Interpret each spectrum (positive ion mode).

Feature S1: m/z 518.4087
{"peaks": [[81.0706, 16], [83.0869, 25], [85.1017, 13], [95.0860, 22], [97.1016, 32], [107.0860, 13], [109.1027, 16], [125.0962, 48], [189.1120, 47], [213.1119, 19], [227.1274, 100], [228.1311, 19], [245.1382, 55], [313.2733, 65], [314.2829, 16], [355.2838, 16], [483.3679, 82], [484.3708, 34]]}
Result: Ion formula probably C28H56NO7+. tR 347 s.
Fragment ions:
81.0706 C6H9+
85.1017 C6H13+
95.0860 C7H11+
97.1016 C7H13+
107.0860 C8H11+
125.0962 C8H13O+
189.1120 C9H17O4+
213.1119 C11H17O4+
227.1274 C12H19O4+
245.1382 C12H21O5+
313.2733 C19H37O3+
355.2838 C21H39O4+
483.3679 C28H51O6+

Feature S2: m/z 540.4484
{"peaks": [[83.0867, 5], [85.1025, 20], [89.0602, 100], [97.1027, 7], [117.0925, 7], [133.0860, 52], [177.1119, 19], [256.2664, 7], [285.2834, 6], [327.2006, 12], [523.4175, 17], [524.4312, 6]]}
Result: [M+NH4]+ of C28H58O8; a weak lead is CCCCCCCCCCCCCCOCCOCCOCCOCCOCCOCCOCCO or something close to it. This scan alone may not settle the call. tR 343 s.
Fragment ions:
83.0867 C6H11+
327.2006 C14H31O8+
Ranked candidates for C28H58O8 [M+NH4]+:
52% CCCCCCCCCCCCCCOCCOCCOCCOCCOCCOCCOCCO
48% something else

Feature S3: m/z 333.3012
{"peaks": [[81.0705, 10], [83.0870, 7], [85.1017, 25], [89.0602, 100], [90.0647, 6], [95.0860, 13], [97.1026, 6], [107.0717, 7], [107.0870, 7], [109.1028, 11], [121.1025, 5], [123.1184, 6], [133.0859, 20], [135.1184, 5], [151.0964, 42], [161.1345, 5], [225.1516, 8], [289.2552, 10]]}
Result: Small ions: 95.0860 C7H11+, 89.0602 C4H9O2+, 85.1017 C6H13+, 81.0705 C6H9+. Formula candidates: C19H41O4+, score 0.39. tR 338 s.

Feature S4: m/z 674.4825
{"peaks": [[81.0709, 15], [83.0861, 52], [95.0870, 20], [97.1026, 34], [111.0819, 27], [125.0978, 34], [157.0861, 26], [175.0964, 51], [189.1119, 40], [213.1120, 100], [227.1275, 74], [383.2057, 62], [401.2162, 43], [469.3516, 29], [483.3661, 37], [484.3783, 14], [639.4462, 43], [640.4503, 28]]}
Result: Ion formula probably C36H68NO10+. tR 351 s.
Fragment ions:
81.0709 C6H9+
83.0861 C6H11+
157.0861 C8H13O3+
175.0964 C8H15O4+
189.1119 C9H17O4+
213.1120 C11H17O4+
227.1275 C12H19O4+
401.2162 C20H33O8+
469.3516 C27H49O6+
639.4462 C36H63O9+

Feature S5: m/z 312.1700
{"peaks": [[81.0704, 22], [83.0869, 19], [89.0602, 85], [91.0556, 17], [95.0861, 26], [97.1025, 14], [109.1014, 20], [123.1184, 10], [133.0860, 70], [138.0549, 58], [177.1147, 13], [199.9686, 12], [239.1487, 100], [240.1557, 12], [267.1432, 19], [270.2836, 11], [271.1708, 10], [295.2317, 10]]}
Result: Small ions: 109.1014 C8H13+, 95.0861 C7H11+, 89.0602 C4H9O2+, 81.0704 C6H9+. tR 349 s.

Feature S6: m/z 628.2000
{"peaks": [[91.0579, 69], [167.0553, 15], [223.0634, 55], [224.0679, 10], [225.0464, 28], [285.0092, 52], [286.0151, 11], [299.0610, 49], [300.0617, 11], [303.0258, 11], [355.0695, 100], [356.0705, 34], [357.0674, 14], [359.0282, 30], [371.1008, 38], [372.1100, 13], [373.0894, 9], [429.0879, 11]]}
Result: Likely siloxane background ion. tR 352 s.

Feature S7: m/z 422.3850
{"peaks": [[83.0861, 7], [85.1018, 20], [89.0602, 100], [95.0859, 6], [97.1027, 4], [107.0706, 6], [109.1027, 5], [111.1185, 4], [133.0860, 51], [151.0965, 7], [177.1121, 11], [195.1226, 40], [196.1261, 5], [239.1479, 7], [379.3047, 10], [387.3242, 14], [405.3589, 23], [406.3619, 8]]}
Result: [M+NH4]+ of C23H48O5; a weak lead is 2-[2-[2-(2-pentadecoxyethoxy)ethoxy]ethoxy]ethanol, CCCCCCCCCCCCCCCOCCOCCOCCOCCO or something close to it. tR 350 s.
Fragment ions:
83.0861 C6H11+
85.1018 C6H13+
95.0859 C7H11+
107.0706 C4H11O3+
151.0965 C6H15O4+
195.1226 C8H19O5+
405.3589 C23H49O5+
Ranked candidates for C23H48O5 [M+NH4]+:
51% 2-[2-[2-(2-pentadecoxyethoxy)ethoxy]ethoxy]ethanol, CCCCCCCCCCCCCCCOCCOCCOCCOCCO
49% something else

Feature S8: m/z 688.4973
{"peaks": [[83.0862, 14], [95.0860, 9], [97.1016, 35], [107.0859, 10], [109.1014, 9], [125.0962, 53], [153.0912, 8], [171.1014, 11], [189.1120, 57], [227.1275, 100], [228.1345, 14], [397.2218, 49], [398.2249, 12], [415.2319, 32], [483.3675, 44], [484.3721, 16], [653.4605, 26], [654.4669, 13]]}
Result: Ion formula probably C37H70NO10+. tR 353 s.
Fragment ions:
83.0862 C6H11+
95.0860 C7H11+
97.1016 C7H13+
107.0859 C8H11+
109.1014 C8H13+
125.0962 C8H13O+
153.0912 C9H13O2+
171.1014 C9H15O3+
189.1120 C9H17O4+
227.1275 C12H19O4+
415.2319 C21H35O8+
483.3675 C28H51O6+

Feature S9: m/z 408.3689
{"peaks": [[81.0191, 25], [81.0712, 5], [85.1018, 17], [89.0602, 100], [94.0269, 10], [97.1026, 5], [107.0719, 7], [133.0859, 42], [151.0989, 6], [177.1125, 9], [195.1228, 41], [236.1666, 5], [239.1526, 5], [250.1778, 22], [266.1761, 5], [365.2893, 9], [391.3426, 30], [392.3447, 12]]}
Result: [M+NH4]+ of C22H46O5; a weak lead is 2-[2-[2-(2-tetradecoxyethoxy)ethoxy]ethoxy]ethanol, CCCCCCCCCCCCCCOCCOCCOCCOCCO or something close to it. Likely class: Organooxygen compounds. tR 345 s.
Fragment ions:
81.0191 CH5O4+
85.1018 C6H13+
195.1228 C8H19O5+
391.3426 C22H47O5+
Ranked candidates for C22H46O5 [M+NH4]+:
66% 2-[2-[2-(2-tetradecoxyethoxy)ethoxy]ethoxy]ethanol, CCCCCCCCCCCCCCOCCOCCOCCOCCO
34% something else

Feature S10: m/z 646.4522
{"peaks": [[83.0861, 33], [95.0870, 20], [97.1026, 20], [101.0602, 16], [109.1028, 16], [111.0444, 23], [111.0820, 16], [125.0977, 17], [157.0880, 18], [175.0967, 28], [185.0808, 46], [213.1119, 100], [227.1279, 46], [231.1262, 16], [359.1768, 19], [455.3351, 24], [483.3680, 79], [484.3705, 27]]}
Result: Ion formula probably C34H64NO10+. tR 347 s.
Fragment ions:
83.0861 C6H11+
101.0602 C5H9O2+
111.0444 C6H7O2+
175.0967 C8H15O4+
185.0808 C9H13O4+
213.1119 C11H17O4+
227.1279 C12H19O4+
231.1262 C14H17NO2+•
483.3680 C28H51O6+

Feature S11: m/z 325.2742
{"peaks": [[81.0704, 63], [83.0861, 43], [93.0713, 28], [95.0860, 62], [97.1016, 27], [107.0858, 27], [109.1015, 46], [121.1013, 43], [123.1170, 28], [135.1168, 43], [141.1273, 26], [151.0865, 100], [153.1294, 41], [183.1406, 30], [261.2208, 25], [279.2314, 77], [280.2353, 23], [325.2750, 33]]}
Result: The ion is C20H37O3+. Likely class: Fatty Acyls. tR 343 s.
Fragment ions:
81.0704 C6H9+
83.0861 C6H11+
95.0860 C7H11+
97.1016 C7H13+
107.0858 C8H11+
109.1015 C8H13+
121.1013 C9H13+
123.1170 C9H15+
135.1168 C10H15+
141.1273 C9H17O+
261.2208 C18H29O+
279.2314 C18H31O2+
325.2750 precursor

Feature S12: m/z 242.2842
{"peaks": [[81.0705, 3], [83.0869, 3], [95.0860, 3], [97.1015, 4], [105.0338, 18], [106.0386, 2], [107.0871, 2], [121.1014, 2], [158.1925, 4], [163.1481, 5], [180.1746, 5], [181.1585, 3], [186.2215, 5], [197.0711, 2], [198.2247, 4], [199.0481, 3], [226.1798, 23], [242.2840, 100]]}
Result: Ion formula probably C16H36N+. This spectrum alone may not be enough to confirm it. tR 348 s.

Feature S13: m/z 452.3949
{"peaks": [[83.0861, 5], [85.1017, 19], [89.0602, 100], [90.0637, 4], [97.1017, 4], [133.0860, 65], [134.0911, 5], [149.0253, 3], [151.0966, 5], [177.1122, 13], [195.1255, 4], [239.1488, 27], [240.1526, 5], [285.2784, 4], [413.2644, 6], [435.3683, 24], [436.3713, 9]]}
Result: [M+NH4]+ of C24H50O6; a weak lead is CCCCCCCCCCCCCCOCCOCCOCCOCCOCCO or something close to it. tR 344 s.
Fragment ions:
83.0861 C6H11+
85.1017 C6H13+
151.0966 C6H15O4+
239.1488 C10H23O6+
435.3683 C24H51O6+
Ranked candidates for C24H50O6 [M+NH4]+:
55% CCCCCCCCCCCCCCOCCOCCOCCOCCOCCO
45% something else

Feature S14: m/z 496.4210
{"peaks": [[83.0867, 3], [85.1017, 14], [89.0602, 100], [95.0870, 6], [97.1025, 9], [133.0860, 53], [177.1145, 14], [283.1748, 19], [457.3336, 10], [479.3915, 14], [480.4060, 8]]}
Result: Ion formula probably C26H58NO7+. tR 344 s.
Fragment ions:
85.1017 C6H13+
283.1748 C12H27O7+
Ranked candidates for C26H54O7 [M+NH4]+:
41% 3,6,9,12,15,18-Hexaoxadotriacontan-1-ol, CCCCCCCCCCCCCCOCCOCCOCCOCCOCCOCCO
59% something else

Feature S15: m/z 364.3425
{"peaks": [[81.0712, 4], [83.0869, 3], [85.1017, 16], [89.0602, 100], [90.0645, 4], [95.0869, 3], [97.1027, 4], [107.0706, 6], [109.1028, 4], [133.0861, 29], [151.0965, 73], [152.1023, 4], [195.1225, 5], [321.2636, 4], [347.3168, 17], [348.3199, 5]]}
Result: [M+NH4]+ of C20H42O4; a weak lead is 2-[2-(2-tetradecoxyethoxy)ethoxy]ethanol, CCCCCCCCCCCCCCOCCOCCOCCO or something close to it. Likely class: Organooxygen compounds. tR 344 s.
Fragment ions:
85.1017 C6H13+
107.0706 C4H11O3+
151.0965 C6H15O4+
347.3168 C20H43O4+
Ranked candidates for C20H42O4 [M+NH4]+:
60% 2-[2-(2-tetradecoxyethoxy)ethoxy]ethanol, CCCCCCCCCCCCCCOCCOCCOCCO
40% something else

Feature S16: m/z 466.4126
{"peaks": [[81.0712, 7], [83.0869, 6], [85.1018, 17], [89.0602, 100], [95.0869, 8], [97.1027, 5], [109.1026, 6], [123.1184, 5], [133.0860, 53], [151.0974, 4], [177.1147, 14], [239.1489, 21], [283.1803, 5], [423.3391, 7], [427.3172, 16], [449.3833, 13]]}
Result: [M+NH4]+ of C25H52O6; a weak lead is CCCCCCCCCCCCCCCOCCOCCOCCOCCOCCO or something close to it. Likely class: Organooxygen compounds. tR 350 s.
Fragment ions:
85.1018 C6H13+
239.1489 C10H23O6+
449.3833 C25H53O6+
Ranked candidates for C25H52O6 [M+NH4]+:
51% CCCCCCCCCCCCCCCOCCOCCOCCOCCOCCO
49% something else

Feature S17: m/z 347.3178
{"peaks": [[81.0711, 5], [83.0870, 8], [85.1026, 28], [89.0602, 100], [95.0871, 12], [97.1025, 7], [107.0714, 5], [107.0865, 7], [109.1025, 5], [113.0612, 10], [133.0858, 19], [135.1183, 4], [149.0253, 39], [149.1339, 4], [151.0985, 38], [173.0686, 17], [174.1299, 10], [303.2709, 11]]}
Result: Small ions: 107.0865 C8H11+, 89.0602 C4H9O2+. tR 345 s.

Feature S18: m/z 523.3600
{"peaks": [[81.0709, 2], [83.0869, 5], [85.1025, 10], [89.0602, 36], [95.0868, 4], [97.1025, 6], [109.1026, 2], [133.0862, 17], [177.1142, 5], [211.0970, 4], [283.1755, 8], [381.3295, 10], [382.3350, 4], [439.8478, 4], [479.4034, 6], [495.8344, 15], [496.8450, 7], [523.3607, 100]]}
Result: The ion is C28H52NaO7+. This ion alone may not settle the call. tR 348 s.

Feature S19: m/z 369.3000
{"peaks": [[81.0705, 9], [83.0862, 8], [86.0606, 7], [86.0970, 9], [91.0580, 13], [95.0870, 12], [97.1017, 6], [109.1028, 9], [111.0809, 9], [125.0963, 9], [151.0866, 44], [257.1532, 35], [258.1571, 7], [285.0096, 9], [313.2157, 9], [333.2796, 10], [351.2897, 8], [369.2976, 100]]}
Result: Neutral losses: H2O to 351.2897, 2 H2O to 333.2796. Small ions: 111.0809 C7H11O+, 97.1017 C7H13+, 86.0970 C5H12N+, 86.0606 C4H8NO+, 83.0862 C6H11+, 81.0705 C6H9+. tR 344 s.

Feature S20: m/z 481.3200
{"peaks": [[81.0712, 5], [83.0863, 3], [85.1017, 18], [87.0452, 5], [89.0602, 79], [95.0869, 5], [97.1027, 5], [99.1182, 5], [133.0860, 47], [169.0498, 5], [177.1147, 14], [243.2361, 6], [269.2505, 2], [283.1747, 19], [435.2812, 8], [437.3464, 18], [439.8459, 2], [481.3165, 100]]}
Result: Small ions: 89.0602 C4H9O2+, 85.1017 C6H13+. tR 341 s.

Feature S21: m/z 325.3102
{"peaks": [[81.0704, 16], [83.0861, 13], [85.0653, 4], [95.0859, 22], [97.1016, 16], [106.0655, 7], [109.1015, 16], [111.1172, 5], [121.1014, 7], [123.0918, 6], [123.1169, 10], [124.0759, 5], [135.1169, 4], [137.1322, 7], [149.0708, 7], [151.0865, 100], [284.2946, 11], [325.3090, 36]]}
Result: Likely formula C21H40O2 ([M+H]+, ion C21H41O2+). tR 347 s.

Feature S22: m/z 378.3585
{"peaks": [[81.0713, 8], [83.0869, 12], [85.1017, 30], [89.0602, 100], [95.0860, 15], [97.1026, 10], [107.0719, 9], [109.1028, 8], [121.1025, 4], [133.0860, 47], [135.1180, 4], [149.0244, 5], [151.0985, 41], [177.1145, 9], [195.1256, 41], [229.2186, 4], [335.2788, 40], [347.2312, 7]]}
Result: [M+NH4]+ of C21H44O4; a weak lead is 2-[2-(2-pentadecoxyethoxy)ethoxy]ethanol, CCCCCCCCCCCCCCCOCCOCCOCCO or something close to it. Likely class: Organooxygen compounds. This scan alone may not settle the call. tR 351 s.
Fragment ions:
85.1017 C6H13+
95.0860 C7H11+
135.1180 C10H15+
Ranked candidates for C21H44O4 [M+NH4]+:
51% 2-[2-(2-pentadecoxyethoxy)ethoxy]ethanol, CCCCCCCCCCCCCCCOCCOCCOCCO
49% something else

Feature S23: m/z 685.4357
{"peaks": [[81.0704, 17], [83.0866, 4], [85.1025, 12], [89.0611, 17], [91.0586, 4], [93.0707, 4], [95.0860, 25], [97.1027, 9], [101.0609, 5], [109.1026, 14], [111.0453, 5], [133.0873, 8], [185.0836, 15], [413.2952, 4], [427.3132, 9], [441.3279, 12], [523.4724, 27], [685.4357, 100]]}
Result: The ion is C42H63NaO4P+. This ion alone may not settle the call. tR 346 s.

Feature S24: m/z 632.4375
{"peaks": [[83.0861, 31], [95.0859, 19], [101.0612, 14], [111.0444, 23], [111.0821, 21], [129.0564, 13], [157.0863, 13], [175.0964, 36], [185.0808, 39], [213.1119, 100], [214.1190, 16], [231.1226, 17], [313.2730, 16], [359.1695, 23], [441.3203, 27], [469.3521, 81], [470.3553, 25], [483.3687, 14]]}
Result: Ion formula probably C33H62NO10+. tR 345 s.
Fragment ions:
83.0861 C6H11+
95.0859 C7H11+
111.0444 C6H7O2+
157.0863 C8H13O3+
175.0964 C8H15O4+
185.0808 C9H13O4+
213.1119 C11H17O4+
231.1226 C11H19O5+
313.2730 C19H37O3+
359.1695 C17H27O8+
441.3203 C25H45O6+
469.3521 C27H49O6+
483.3687 C28H51O6+

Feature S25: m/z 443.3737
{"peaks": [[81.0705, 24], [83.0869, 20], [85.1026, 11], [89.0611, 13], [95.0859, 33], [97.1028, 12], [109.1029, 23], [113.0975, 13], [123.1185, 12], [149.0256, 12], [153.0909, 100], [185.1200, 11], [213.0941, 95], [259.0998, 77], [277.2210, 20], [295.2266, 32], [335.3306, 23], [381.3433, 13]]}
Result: Small ions: 95.0859 C7H11+, 81.0705 C6H9+. tR 348 s.

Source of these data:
Mass spectrometer: Q Exactive
Run type: blank
Data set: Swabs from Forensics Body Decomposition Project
Keywords: Corpse, Swab, Decomposition
MassIVE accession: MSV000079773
